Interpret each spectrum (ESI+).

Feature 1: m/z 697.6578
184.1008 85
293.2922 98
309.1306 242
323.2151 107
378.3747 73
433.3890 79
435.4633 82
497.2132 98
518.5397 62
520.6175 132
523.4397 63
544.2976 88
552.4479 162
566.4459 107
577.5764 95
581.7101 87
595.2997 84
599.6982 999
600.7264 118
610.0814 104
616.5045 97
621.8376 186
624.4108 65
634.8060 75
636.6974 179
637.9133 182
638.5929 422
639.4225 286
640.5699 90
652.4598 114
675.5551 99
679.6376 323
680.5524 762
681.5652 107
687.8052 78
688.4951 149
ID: Composition C44H86N2NaO2+; not identified further. This ion alone may not settle the call. Some main peaks are unassigned, so the spectrum may be mixed. Observed at 38.7 min.

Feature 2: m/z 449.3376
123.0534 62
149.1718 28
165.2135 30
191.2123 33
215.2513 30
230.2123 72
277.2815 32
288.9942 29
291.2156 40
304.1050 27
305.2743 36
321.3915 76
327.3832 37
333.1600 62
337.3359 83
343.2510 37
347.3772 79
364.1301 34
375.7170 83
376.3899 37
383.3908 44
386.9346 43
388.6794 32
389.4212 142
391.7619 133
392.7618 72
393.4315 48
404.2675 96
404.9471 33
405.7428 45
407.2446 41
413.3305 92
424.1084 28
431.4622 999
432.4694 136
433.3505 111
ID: Tentative composition C26H45N2O4+. A better scan would help confirm this. Some main peaks are unassigned, so the spectrum may be mixed. Observed at 38.1 min.

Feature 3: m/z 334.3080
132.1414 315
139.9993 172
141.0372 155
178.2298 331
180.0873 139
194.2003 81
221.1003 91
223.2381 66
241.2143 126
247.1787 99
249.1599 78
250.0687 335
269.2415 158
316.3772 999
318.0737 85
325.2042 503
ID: Tentative composition C20H41NNaO+. This ion alone may not settle the call. Some main peaks are unassigned, so the spectrum may be mixed. Observed at 38.1 min.

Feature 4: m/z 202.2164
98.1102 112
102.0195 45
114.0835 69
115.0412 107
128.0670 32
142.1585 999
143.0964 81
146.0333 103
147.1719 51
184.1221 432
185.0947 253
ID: Ion C12H28NO+, likely [M+H]+ of C12H27NO; structure open. Observed at 38.3 min.

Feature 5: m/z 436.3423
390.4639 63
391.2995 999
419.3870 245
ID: Composition C26H46NO4+; not identified further. A better scan would help confirm this. Some main peaks are unassigned, so the spectrum may be mixed. Observed at 38.3 min.

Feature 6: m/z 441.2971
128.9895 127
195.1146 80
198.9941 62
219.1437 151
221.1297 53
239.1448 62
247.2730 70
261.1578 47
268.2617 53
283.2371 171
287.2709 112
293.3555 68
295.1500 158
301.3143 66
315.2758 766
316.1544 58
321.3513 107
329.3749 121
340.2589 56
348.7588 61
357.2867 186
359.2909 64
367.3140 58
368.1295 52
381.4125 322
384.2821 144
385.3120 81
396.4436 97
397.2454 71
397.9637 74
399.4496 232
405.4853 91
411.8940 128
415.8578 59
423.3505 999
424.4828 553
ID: Tentative composition C26H42NaO4+. This ion alone may not settle the call. Observed at 38.3 min.

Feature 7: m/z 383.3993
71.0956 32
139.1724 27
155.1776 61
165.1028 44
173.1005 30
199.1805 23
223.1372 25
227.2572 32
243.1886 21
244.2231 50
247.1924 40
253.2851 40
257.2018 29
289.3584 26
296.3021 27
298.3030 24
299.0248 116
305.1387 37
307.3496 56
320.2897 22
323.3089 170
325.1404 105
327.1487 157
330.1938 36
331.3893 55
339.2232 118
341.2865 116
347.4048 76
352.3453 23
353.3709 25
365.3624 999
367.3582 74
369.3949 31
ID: Composition C24H51N2O+; not identified further. A better scan would help confirm this. Observed at 38.6 min.

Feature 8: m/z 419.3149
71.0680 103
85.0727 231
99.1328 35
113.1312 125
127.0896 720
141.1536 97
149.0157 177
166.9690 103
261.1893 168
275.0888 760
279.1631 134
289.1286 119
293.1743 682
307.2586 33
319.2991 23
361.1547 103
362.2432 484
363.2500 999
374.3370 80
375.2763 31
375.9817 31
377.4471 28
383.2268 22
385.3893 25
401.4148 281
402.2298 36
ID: Tentative composition C26H43O4+. A better scan would help confirm this. Some main peaks are unassigned, so the spectrum may be mixed. Observed at 38.1 min.

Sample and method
Source: Homo sapiens
MS platform: LTQ Orbitrap Velos
Treatment: icMERS-CoV infection
Material: primary lung fibroblasts
Method: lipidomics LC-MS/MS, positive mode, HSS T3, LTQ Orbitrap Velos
Time: 36 h
Project: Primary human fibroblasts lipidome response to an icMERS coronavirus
